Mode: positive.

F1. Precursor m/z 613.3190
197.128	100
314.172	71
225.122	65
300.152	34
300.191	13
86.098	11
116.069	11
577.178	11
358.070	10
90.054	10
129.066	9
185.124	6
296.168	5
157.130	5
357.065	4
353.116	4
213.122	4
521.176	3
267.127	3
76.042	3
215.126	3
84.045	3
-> By mass alone: 129.066 C5H9N2O2+, 90.054 C3H8NO2+. tR 4.5 min.

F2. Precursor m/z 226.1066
112.040	100	C5H6NO2+ (C6H10O2 lost)
182.059	39
154.064	24	C11H8N+ (H8O4 lost)
170.059	15
196.076	15
198.088	14
194.059	11
167.073	8
69.073	6
73.067	6
115.054	6	C9H7+ (C2H9NO4 lost)
198.053	5
94.030	5	C5H4NO+ (C6H12O3 lost)
168.077	5
183.066	5	C9H11O4+ (C2H5N lost)
142.067	4
155.073	4
102.044	4
157.050	4
143.051	4
180.101	3
197.081	3
-> Likely formula C11H15NO4 ([M+H]+, ion C11H16NO4+). Confidence 0.72. tR 4.5 min.

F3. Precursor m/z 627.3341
197.127	100
314.171	91	C14H24N3O5+
225.124	45	C11H17N2O3+
90.053	23
129.065	11	C5H9N2O2+
296.153	10
169.129	7
627.326	6
203.145	6	C14H19O+
610.259	5
609.229	5
268.162	4
170.059	4
86.100	3
267.125	3
256.087	3
84.045	3
580.216	2
70.067	2
349.152	2
305.098	2
268.079	2
-> Likely formula C14H23N3O5 ([2M+H]+, ion C28H47N6O10+). Another ion of the same compound would help confirm this. Confidence 0.82. tR 4.5 min.

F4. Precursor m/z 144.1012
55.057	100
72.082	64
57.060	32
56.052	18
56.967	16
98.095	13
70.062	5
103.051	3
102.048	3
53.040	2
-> The ion is C7H14NO2+. Some main peaks are unassigned, so the spectrum may be mixed. tR 4.5 min.

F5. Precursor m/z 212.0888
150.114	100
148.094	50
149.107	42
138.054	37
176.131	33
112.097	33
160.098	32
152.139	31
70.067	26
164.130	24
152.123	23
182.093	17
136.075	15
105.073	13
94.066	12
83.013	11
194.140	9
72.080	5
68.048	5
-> Ion formula probably C8H15NNaO4+. Another ion of the same compound would help confirm this. tR 4.6 min.

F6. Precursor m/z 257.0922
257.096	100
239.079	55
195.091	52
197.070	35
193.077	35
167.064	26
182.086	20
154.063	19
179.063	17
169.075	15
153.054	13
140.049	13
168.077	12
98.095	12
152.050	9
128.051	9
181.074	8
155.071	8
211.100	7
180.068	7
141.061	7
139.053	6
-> Neutral losses: C2H4O2 to 197.070, CH2O2 + H2O to 193.077, C5H7NO3 to 128.051. tR 4.6 min.

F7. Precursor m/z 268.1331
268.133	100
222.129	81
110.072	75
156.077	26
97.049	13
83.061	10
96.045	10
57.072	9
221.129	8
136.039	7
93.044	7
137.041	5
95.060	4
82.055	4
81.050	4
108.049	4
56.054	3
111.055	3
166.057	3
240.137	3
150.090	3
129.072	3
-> Neutral losses: CH2O2 to 222.129. By mass alone: 95.060 C5H7N2+, 83.061 C4H7N2+. tR 4.6 min.

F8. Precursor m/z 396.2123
283.127	100	C13H19N2O5+ (C6H11NO lost)
86.097	77	C5H12N+
187.142	64
182.081	64	C9H12NO3+
215.137	50	C10H19N2O3+ (C9H11NO3 lost)
142.123	42	C8H16NO+
165.052	29
136.075	26	C8H10NO+
74.062	17
378.149	16
378.194	13
69.071	12	C5H9+
202.080	12
197.123	11
123.042	11
265.122	11	C18H17O2+ (CH13N3O4 lost)
169.131	10
190.110	9
396.216	9	precursor
152.102	9
147.046	8
174.091	8	C11H12NO+
-> [M+H]+ of C19H29N3O6; a weak lead is Ile-Thr-Tyr, CCC(C)C(N)C(=O)NC(C(=O)NC(Cc1ccc(O)cc1)C(=O)O)C(C)O or something close to it. Likely class: Polypeptides. Confidence 0.52. tR 4.6 min.
Possible structures for C19H29N3O6 [M+H]+ (probability): Ile-Thr-Tyr, CCC(C)C(N)C(=O)NC(C(=O)NC(Cc1ccc(O)cc1)C(=O)O)C(C)O 8% | Leu-Thr-Tyr, CC(C)CC(N)C(=O)NC(C(=O)NC(Cc1ccc(O)cc1)C(=O)O)C(C)O 6% | other 86%

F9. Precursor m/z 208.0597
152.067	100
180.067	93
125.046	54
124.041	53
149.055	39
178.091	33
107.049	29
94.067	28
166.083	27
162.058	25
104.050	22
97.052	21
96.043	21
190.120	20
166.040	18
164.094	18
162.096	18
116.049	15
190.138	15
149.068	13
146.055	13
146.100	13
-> Ion formula probably C10H10NO4+. tR 4.6 min.

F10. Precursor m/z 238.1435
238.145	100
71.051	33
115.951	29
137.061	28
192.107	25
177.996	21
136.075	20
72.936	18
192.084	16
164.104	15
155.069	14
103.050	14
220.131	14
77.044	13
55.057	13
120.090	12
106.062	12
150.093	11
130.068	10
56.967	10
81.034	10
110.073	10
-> Likely formula C13H19NO3 ([M+H]+, ion C13H20NO3+). tR 4.6 min.

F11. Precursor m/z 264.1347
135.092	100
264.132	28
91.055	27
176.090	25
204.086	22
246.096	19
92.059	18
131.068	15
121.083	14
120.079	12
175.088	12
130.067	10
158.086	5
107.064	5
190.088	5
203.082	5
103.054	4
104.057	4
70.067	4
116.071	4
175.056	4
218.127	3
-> Neutral losses: C5H7NO3 to 135.092. Ranked ion formulas (unconfirmed): C13H18N3O3+ (55% of fragment height). Top candidate: [M+H]+ of C13H17N3O3. Under C13H18N3O3+: assigned ions: 203.082 C11H11N2O2+, 175.088 C10H11N2O+, 135.092 C8H11N2+, 103.054 C8H7+, 91.055 C7H7+. tR 4.6 min.

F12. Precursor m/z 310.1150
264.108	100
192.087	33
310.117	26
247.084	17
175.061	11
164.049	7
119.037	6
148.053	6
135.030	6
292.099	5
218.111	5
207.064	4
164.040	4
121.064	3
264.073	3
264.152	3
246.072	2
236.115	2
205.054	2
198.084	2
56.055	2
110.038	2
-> Not annotated. tR 4.6 min.

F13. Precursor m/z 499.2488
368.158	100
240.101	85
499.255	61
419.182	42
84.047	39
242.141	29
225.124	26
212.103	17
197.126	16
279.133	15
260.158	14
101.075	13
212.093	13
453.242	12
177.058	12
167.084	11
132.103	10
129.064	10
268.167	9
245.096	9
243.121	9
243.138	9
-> Neutral losses: CH2O2 to 453.242. By mass alone: 132.103 C6H14NO2+. tR 4.6 min.

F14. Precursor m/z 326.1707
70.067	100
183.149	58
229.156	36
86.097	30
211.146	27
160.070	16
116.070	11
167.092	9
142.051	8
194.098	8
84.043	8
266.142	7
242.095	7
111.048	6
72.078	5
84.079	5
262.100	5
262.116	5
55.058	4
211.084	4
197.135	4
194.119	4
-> By mass alone: 116.070 C5H10NO2+, 86.097 C5H12N+. tR 4.6 min.

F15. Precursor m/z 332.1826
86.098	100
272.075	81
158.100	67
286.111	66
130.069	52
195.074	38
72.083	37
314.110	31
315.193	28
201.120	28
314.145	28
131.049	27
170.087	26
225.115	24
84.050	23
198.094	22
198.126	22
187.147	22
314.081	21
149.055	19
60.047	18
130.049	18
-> Ion formula probably C19H26NO4+. This spectrum alone may not be enough to confirm it. Some main peaks are unassigned, so the spectrum may be mixed. tR 4.6 min.

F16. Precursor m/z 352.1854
86.097	100	C5H12N+
136.075	76	C8H10NO+
182.077	63	C4H12N3O5+ (C13H14 lost)
239.106	56	C16H15O2+ (CH11N3O3 lost)
165.057	36
193.098	32	C10H13N2O2+ (C7H13NO3 lost)
165.050	24	C4H9N2O5+ (C13H17N lost)
120.080	22	C8H10N+
334.146	18
119.045	16	C3H7N2O3+
102.054	15	C4H8NO2+
166.086	14	C9H12NO2+ (C8H14N2O3 lost)
91.056	12	C7H7+
264.135	9	C13H18N3O3+ (C4H8O2 lost)
112.080	9
213.055	8
334.176	8	C17H24N3O4+ (H2O lost)
147.047	7
179.115	7
178.121	7	C11H16NO+ (C6H10N2O4 lost)
171.117	7	C13H15+ (C4H11N3O5 lost)
162.058	7
-> [M+H]+ of C17H25N3O5; a weak lead is Ile-Gly-Tyr, CCC(C)C(N)C(=O)NCC(=O)NC(Cc1ccc(O)cc1)C(=O)O or something close to it. Confidence 0.51. tR 4.6 min.
Possible structures for C17H25N3O5 [M+H]+ (probability): Ile-Gly-Tyr, CCC(C)C(N)C(=O)NCC(=O)NC(Cc1ccc(O)cc1)C(=O)O 30% | Leu-Gly-Tyr, CC(C)CC(N)C(=O)NCC(=O)NC(Cc1ccc(O)cc1)C(=O)O 11% | Gly-Leu-Tyr, CC(C)CC(NC(=O)CN)C(=O)NC(Cc1ccc(O)cc1)C(=O)O 7% | other 52%

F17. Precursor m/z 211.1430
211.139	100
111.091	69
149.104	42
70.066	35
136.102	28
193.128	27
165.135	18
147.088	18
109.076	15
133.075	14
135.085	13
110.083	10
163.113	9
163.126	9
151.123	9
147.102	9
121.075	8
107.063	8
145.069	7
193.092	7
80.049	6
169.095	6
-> Neutral losses: C2H4O2 to 151.123. By mass alone: 151.123 C9H15N2+, 111.091 C6H11N2+, 109.076 C6H9N2+, 70.066 C4H8N+. tR 4.6 min.

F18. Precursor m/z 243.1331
84.045	100	C4H6NO+ (C7H13NO3 lost)
86.096	96	C5H12N+ (C6H7NO4 lost)
197.125	56
225.120	12
129.064	11
152.107	9	C9H14NO+ (C2H5NO3 lost)
141.063	9
56.053	8
169.129	7
114.091	6	C6H12NO+ (C5H7NO3 lost)
120.082	6	C8H10N+ (C3H9NO4 lost)
160.077	6
113.071	6	C5H9N2O+ (C6H10O3 lost)
68.052	6
145.067	5
141.094	5
179.119	5	C10H15N2O+ (CH2O2 + H2O lost)
117.058	5
72.048	4
69.071	4
85.061	3
79.056	3
-> Likely formula C11H18N2O4 ([M+H]+, ion C11H19N2O4+). Likely class: Carboxylic acids and derivatives. Confidence 0.81. tR 4.6 min.
Possible structures for C11H18N2O4 [M+H]+ (probability): 3-(5-butan-2-yl-3,6-dioxopiperazin-2-yl)propanoic acid, CCC(C)C1NC(=O)C(CCC(=O)O)NC1=O 4% | PyroglutamylIsoleucine, CCC(C)C(NC(=O)C1CCC(=O)N1)C(=O)O 4% | Pyroglutamylleucine, CC(C)CC(NC(=O)C1CCC(=O)N1)C(=O)O 4% | other 88%

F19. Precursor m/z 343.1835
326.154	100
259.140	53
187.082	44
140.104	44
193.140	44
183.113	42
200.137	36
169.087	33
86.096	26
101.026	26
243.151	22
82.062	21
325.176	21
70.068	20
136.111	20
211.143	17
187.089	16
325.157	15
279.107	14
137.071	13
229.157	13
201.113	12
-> Neutral losses: H2O to 325.176, C5H8O4 to 211.143, C8H13NO5 to 140.104. By mass alone: 86.096 C5H12N+. tR 4.6 min.

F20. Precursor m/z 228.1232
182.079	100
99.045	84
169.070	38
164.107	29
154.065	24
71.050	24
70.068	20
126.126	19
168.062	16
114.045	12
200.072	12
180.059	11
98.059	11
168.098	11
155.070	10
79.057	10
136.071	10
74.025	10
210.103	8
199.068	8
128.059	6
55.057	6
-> Ion formula probably C11H18NO4+. tR 4.6 min.

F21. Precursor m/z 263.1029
91.056	100
120.081	64	C8H10N+ (C5H5NO4 lost)
130.066	47	C9H8N+ (C4H7NO4 lost)
175.087	45	C10H11N2O+ (C3H4O3 lost)
203.082	43	C11H11N2O2+ (C2H4O2 lost)
245.093	32	C13H13N2O3+ (H2O lost)
103.055	22	C8H7+ (C5H8N2O4 lost)
157.076	21	C10H9N2+ (C3H6O4 lost)
116.070	13	C5H10NO2+ (C8H5NO2 lost)
70.066	12	C4H8N+ (C9H7NO4 lost)
158.060	10	C10H8NO+ (C3H7NO3 lost)
147.091	7	C9H11N2+ (C4H4O4 lost)
77.040	7
65.040	5
156.072	4
93.071	4
128.050	3
70.028	3
217.098	2
129.072	2
172.075	2
126.045	2
-> The ion is C13H15N2O4+. Confidence 1.00. tR 4.6 min.

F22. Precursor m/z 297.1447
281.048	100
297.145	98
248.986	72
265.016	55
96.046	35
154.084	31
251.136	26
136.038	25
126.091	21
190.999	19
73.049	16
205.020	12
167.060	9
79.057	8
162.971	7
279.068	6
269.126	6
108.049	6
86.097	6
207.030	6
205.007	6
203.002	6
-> Ion formula probably C14H21N2O5+. Another ion of the same compound would help confirm this. Some main peaks are unassigned, so the spectrum may be mixed. tR 4.6 min.

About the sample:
Source given for the study: vinegar
MS platform: Agilent 5977B,  TripleTOF5600
Material: commercial vinegar
Study: Comprehensive Metabolomic Comparison of Five Cereal Vinegars Using Non-Targeted and Chemical Isotope Labeling LC-MS Analysis
Keywords: GC-MS, LC-MS
